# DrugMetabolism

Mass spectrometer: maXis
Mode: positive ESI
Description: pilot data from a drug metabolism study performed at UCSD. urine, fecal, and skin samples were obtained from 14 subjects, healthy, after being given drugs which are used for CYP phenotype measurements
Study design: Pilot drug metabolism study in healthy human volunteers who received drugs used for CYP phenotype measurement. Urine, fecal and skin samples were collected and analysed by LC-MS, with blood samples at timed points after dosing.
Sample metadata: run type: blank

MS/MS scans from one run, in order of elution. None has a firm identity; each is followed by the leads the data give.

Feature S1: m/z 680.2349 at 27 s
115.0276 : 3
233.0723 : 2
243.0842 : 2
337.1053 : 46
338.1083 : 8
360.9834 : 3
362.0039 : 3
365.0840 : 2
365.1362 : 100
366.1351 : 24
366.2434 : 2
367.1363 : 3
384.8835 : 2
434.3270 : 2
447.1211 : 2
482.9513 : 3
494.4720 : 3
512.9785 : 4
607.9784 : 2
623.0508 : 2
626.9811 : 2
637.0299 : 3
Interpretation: Formula candidates: C28H42NO18+ 0.11.

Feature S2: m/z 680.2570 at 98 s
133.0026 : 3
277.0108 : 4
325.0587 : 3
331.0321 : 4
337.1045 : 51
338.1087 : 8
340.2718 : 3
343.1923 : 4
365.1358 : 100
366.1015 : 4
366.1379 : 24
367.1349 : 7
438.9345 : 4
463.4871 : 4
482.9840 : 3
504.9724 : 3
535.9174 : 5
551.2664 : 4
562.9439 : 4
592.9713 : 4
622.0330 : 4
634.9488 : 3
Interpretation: Formula candidates: C32H42NO15+ 0.13.

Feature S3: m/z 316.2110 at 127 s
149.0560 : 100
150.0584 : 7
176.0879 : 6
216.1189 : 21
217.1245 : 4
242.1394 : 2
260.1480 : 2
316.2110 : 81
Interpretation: Ion formula C16H30NO5+; adduct and structure open. This scan alone may not settle the call. Some main peaks are unassigned, so the spectrum may be mixed.

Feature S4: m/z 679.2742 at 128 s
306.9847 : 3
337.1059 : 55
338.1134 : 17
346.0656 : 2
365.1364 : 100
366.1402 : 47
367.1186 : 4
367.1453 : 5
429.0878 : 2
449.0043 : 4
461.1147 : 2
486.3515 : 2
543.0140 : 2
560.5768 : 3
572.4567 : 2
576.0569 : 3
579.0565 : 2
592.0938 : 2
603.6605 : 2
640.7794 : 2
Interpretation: Formula candidates: C30H47O17+ 0.11.

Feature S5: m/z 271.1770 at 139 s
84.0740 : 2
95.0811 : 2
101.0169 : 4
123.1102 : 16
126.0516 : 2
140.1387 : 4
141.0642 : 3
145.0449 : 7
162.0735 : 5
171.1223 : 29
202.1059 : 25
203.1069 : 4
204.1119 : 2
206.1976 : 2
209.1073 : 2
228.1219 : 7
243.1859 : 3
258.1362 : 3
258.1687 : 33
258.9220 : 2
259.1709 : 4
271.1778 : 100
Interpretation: Formula candidates: C12H23N4O3+ 0.10.

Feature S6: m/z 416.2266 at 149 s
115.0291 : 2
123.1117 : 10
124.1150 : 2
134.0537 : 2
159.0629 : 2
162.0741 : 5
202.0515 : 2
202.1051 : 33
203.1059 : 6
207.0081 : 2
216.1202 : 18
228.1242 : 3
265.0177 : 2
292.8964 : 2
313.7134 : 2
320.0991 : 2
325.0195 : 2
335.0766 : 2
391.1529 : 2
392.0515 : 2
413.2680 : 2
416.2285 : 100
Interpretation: Likely formula C20H33NO8 ([M+H]+, ion C20H34NO8+). This scan alone may not settle the call. Estimated probability 0.87.
Assigned peaks: 159.0629 = C7H11O4+; 162.0741 = C6H12NO4+; 202.1051 = C9H16NO4+; 216.1202 = C10H18NO4+; 228.1242 = C11H18NO4+; 416.2285 = precursor
Possible structures for C20H33NO8 [M+H]+ (probability): COC(=O)CCC(=O)OC1CC(C)(C)N(CCOC(=O)CCC(=O)O)C(C)(C)C1 (in silico) (0.17); other (0.83)

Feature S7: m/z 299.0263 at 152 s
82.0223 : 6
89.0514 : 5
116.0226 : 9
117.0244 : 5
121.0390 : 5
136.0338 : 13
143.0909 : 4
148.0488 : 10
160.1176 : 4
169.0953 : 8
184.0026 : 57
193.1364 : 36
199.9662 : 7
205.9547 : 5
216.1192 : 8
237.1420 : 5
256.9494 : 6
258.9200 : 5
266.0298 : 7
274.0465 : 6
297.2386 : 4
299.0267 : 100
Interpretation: Likely formula C10H10N4O3S2 ([M+H]+, ion C10H11N4O3S2+). This scan alone may not settle the call. Estimated probability 0.74.
Assigned peaks: 121.0390 = C6H5N2O+; 148.0488 = C7H6N3O+; 299.0267 = precursor

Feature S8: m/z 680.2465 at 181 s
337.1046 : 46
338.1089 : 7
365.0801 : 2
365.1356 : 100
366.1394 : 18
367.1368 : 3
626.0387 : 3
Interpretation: Formula candidates: C39H38NO10+ 0.11.

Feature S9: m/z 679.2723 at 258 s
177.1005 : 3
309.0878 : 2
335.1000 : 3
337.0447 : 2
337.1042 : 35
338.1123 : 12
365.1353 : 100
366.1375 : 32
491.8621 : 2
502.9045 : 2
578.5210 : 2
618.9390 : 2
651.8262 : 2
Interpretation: Formula candidates: C35H44NaO12+ 0.09.

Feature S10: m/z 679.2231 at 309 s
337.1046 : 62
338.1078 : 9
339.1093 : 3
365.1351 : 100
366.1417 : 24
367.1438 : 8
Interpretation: Formula candidates: C32H39O16+ 0.56. The first would be C32H38O16 as [M+H]+. Assuming C32H39O16+: assigned ions: 365.1351 C22H21O5+, 337.1046 C20H17O5+.

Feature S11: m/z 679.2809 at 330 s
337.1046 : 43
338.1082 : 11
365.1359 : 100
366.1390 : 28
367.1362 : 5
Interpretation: Formula candidates: C30H47O17+ 0.45.

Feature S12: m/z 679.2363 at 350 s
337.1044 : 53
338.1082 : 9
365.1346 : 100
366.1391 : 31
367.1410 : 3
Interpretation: Formula candidates: C36H39O13+ 0.15.

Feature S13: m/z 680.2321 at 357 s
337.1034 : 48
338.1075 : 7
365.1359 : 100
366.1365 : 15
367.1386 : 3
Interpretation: Formula candidates: C28H43NO16P+ 0.16.

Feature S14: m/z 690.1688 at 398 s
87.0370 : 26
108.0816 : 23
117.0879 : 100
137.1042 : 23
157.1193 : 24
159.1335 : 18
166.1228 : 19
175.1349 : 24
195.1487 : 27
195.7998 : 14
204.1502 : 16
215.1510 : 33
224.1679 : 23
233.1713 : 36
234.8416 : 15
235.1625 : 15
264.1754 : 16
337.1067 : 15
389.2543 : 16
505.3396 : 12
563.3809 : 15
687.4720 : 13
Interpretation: Unassigned.

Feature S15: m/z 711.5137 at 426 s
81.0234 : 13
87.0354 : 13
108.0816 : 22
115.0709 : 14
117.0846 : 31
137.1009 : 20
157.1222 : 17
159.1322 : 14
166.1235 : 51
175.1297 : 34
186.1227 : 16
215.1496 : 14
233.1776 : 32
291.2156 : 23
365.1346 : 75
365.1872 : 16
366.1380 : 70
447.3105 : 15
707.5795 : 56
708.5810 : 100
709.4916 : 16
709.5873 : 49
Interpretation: Not annotated.

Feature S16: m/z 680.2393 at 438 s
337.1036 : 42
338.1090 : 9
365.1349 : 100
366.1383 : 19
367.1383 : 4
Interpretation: Formula candidates: C28H42NO18+ 0.53. The first would be C28H38O18 as [M+NH4]+. Assuming C28H42NO18+: fragments: 365.1349 C22H21O5+, 337.1036 C20H17O5+.
